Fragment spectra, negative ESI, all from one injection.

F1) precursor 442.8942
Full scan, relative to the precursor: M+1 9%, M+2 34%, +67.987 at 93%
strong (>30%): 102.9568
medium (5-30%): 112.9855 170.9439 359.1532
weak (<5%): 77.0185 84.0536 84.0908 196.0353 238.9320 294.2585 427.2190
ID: Likely inorganic or metal-containing ion. Retention time: 9.4 min. Collision energy 30.

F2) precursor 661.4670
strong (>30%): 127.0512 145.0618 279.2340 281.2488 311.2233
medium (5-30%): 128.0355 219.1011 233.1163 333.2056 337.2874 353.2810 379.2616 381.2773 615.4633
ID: Tentative composition C37H66NaO8-. Another ion of the same compound would help confirm this. The spectrum may be mixed. Retention time: 9.5 min. Collision energy 30.
Fragment ions: 615.4633: C36H64NaO6-; 381.2773: C24H38NaO2-; 353.2810: C23H38NaO-; 311.2233: C18H31O4-; 281.2488: C18H33O2-; 279.2340: C18H31O2-; 233.1163: C12H18NaO3-; 219.1011: C11H16NaO3-

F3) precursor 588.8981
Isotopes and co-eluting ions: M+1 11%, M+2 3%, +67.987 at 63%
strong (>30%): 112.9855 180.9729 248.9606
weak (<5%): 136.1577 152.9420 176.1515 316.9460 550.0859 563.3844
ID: Likely inorganic or metal-containing ion. Retention time: 9.5 min. Collision energy 30.

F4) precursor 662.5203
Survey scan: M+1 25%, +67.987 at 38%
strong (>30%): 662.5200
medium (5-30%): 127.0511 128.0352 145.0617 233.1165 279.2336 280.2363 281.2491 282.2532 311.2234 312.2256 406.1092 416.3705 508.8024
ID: Tentative composition C39H69N2O6-. What was isolated is the M+1 isotope of that ion. Retention time: 9.4 min. Collision energy 30.

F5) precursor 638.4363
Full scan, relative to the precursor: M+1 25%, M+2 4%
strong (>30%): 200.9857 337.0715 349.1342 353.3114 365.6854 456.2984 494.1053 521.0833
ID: Tentative composition C36H61O9-. What was isolated is the M+1 isotope of that ion. Retention time: 9.4 min. Collision energy 30.

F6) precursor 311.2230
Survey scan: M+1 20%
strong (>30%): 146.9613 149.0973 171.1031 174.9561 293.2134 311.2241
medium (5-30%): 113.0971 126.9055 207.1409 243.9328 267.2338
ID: Tentative composition C18H31O4-. Possibly formed in the source. Retention time: 9.4 min. Collision energy 30.

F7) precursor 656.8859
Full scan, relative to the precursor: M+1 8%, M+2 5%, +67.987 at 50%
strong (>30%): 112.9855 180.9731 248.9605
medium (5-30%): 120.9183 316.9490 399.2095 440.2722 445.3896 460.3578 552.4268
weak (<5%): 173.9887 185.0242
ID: Likely inorganic or metal-containing ion. Retention time: 9.5 min. Collision energy 30.

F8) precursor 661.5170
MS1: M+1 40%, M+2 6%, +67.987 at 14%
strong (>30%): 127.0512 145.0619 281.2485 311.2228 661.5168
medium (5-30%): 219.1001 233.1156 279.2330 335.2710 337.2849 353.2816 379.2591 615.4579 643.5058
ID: Tentative composition C39H69N2O6-. Retention time: 9.5 min. Collision energy 30.
Ranked candidates for C39H70N2O6 [M-H]-: CCCCCC=CCC=CCCCCCCCC(=O)OC(CCCCCCCC)CCCCCCC(=O)NC(CCC(N)=O)C(=O)O (in silico) (0.09); CCCCCC=CCC=CCCCCCCCC(=O)OC(CCCCCCC)CCCCCCCC(=O)NC(CCC(N)=O)C(=O)O (in silico) (0.03); other (0.88)
Fragment ions: 661.5168: C39H69N2O6- (precursor); 643.5058: C39H67N2O5-; 379.2591: C21H35N2O4-; 353.2816: C20H37N2O3-; 337.2849: C20H37N2O2-; 335.2710: C20H35N2O2-; 311.2228: C18H31O4-; 281.2485: C18H33O2-; 279.2330: C18H31O2-; 233.1156: C9H17N2O5-; 145.0619: C5H9N2O3-; 127.0512: C5H7N2O2-

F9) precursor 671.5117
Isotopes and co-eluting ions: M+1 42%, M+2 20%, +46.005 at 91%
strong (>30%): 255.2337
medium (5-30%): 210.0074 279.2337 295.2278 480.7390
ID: C38H71O9-; most likely C37H70O7 as [M+HCOO]-. No structure assigned. Retention time: 9.4 min. Collision energy 30.
Fragment ions: 295.2278: C18H31O3-; 279.2337: C18H31O2-; 255.2337: C16H31O2-

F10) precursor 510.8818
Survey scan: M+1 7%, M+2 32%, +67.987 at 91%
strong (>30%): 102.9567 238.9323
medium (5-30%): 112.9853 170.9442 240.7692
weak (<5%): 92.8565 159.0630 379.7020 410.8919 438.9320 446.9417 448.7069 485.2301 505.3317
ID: Likely inorganic or metal-containing ion. Retention time: 9.4 min. Collision energy 30.

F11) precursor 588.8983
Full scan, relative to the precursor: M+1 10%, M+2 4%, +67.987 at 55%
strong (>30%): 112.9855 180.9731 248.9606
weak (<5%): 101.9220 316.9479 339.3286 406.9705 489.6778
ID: Likely inorganic or metal-containing ion. Retention time: 9.4 min. Collision energy 30.

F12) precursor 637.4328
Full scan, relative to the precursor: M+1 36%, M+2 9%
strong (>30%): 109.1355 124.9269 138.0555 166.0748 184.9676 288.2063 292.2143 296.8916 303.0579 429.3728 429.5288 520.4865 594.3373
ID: Tentative composition C36H61O9-. A better scan would help confirm this. Some main peaks are unassigned, so the spectrum may be mixed. Retention time: 9.4 min. Collision energy 30.

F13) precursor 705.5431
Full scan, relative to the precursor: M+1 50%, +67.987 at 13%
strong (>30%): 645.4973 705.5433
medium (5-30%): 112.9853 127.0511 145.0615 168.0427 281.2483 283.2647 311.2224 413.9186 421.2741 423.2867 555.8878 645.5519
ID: Tentative composition C41H73N2O7-. A better scan would help confirm this. Retention time: 9.4 min. Collision energy 30.
Fragment ions: 705.5433: C41H73N2O7- (precursor); 645.4973: C39H67NO6-•; 423.2867: C23H39N2O5-; 311.2224: C18H31O4-; 283.2647: C18H35O2-; 281.2483: C18H33O2-; 168.0427: C8H8O4-•; 145.0615: C5H9N2O3-; 127.0511: C5H7N2O2-

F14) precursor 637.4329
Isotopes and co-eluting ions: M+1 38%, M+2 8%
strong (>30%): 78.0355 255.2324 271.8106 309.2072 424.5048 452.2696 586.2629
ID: Tentative composition C36H61O9-. Some main peaks are unassigned, so the spectrum may be mixed. Retention time: 9.5 min. Collision energy 30.

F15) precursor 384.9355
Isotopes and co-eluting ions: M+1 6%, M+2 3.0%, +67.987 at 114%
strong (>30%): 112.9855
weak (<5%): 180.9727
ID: Likely salt cluster ion: C6O6F9Na2-. Retention time: 9.5 min. Collision energy 30.

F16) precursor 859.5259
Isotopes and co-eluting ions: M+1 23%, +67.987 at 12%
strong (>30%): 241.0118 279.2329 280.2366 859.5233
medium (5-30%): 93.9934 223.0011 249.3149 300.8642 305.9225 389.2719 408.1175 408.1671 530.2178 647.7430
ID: Composition C45H78O13P-; not identified further. What was isolated is the M+2 isotope of that ion. Retention time: 9.5 min. Collision energy 30.

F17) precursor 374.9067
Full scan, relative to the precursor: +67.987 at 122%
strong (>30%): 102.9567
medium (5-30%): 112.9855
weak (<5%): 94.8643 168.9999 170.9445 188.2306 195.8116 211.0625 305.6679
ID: Likely salt cluster ion: C5H5O10ClNa5-. Retention time: 9.5 min. Collision energy 30.

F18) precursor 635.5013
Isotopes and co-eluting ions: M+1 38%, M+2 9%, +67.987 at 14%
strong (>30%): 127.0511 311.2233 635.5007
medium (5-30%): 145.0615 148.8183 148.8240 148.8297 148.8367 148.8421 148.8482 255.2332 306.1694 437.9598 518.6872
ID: Composition C37H67N2O6-; not identified further. A better scan would help confirm this. Retention time: 9.4 min. Collision energy 30.

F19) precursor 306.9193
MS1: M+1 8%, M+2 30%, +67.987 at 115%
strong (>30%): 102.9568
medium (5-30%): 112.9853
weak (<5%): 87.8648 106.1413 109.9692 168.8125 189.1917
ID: Likely inorganic or metal-containing ion. Retention time: 9.4 min. Collision energy 30.

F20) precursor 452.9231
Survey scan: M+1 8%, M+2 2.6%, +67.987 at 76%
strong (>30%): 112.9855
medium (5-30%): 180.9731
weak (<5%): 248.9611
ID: Likely salt cluster ion: C7H7O14Na6-. Retention time: 9.4 min. Collision energy 30.

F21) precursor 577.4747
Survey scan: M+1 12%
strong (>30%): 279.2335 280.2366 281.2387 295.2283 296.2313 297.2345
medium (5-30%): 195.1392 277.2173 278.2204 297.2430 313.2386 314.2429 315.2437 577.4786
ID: Tentative composition C36H63O5-. What was isolated is the M+2 isotope of that ion. Retention time: 9.4 min. Collision energy 30.

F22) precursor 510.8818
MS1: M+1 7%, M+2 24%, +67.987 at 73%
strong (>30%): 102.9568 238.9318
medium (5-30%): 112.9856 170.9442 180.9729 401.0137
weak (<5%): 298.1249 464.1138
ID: Likely inorganic or metal-containing ion. Retention time: 9.5 min. Collision energy 30.

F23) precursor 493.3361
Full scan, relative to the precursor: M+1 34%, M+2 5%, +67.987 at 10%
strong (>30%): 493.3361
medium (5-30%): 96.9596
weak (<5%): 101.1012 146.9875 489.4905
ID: [M-H]- of C29H50O4S; a weak lead is beta-Sitosteryl sulfate, CCC(CCC(C)C1CCC2C3CC=C4CC(OS(=O)(=O)O)CCC4(C)C3CCC12C)C(C)C or something close to it. Retention time: 9.4 min. Collision energy 30.
Ranked candidates for C29H50O4S [M-H]-: beta-Sitosteryl sulfate, CCC(CCC(C)C1CCC2C3CC=C4CC(OS(=O)(=O)O)CCC4(C)C3CCC12C)C(C)C (0.40); CCC(CCC(C)C1CCC2C3=CCC4CC(OS(=O)(=O)O)CCC4(C)C3CCC21C)C(C)C (0.14); CC(C)CCCC(C)C1CCC2(C)C3CC=C4CC(OS(=O)(=O)O)CCC4(C)C3(C)CCC12C (0.08); CCC(CCC(C)C1CCC2C3C=CC4CC(OS(=O)(=O)O)CCC4(C)C3CCC12C)C(C)C (0.06); other (0.32)
Fragment ions: 493.3361: C29H49O4S- (precursor); 96.9596: HO4S-

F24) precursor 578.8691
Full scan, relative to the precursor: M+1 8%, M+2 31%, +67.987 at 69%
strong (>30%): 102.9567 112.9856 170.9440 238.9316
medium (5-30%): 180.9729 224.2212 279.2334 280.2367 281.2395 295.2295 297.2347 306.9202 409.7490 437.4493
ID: Likely inorganic or metal-containing ion. Retention time: 9.4 min. Collision energy 30.

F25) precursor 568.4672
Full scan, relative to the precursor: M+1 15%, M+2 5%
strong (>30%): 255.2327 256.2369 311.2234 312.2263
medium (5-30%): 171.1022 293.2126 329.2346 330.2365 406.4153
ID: Composition C34H63O6-; not identified further. What was isolated is the M+1 isotope of that ion. Retention time: 9.4 min. Collision energy 30.

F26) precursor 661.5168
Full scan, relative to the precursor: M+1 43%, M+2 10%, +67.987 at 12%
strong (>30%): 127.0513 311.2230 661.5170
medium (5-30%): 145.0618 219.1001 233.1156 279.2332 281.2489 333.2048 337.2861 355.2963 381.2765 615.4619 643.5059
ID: Tentative composition C39H69N2O6-. Retention time: 9.4 min. Collision energy 30.
Ranked candidates for C39H70N2O6 [M-H]-: CCCCCC=CCC=CCCCCCCCC(=O)OC(CCCCCCCC)CCCCCCC(=O)NC(CCC(N)=O)C(=O)O (in silico) (0.09); CCCCCC=CCC=CCCCCCCCC(=O)OC(CCCCCCC)CCCCCCCC(=O)NC(CCC(N)=O)C(=O)O (in silico) (0.03); other (0.88)
Fragment ions: 661.5170: C39H69N2O6- (precursor); 643.5059: C39H67N2O5-; 615.4619: C38H63O6-; 381.2765: C21H37N2O4-; 355.2963: C20H39N2O3-; 337.2861: C20H37N2O2-; 333.2048: C15H29N2O6-; 311.2230: C18H31O4-; 281.2489: C18H33O2-; 279.2332: C18H31O2-; 233.1156: C9H17N2O5-; 145.0618: C5H9N2O3-; 127.0513: C5H7N2O2-

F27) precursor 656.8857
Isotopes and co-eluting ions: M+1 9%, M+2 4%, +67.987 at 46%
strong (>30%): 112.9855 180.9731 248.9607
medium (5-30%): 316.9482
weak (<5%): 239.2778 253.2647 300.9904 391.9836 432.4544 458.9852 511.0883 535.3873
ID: Likely inorganic or metal-containing ion. Retention time: 9.4 min. Collision energy 30.

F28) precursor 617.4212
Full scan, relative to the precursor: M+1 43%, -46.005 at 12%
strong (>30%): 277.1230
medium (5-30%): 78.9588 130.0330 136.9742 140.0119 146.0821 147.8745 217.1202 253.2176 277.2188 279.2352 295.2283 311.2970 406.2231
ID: Tentative composition C32H61N2O7S-. Retention time: 9.4 min. Collision energy 30.
Fragment ions: 311.2970: C20H39O2-; 295.2283: C18H31O3-; 277.2188: C18H29O2-; 253.2176: C16H29O2-; 217.1202: C9H17N2O4-; 146.0821: C6H12NO3-; 140.0119: C6H4O4-•; 130.0330: C5H8NOS-

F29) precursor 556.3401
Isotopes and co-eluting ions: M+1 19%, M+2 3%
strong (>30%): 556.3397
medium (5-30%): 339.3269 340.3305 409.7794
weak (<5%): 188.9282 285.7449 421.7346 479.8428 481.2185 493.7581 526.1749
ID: Composition C30H51O7S-; not identified further. What was isolated is the M+1 isotope of that ion. Retention time: 9.4 min. Collision energy 30.

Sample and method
Organism or sample type: Helicoverpa armigera
Instrument: Thermo Fusion Tribrid Orbitrap
Material: whole larvae
Medium: artificial diet
Time: mid response (12-24 h)
Treatment: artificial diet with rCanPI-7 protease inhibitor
Method: negative mode
This injection: sample source: Mid
Study: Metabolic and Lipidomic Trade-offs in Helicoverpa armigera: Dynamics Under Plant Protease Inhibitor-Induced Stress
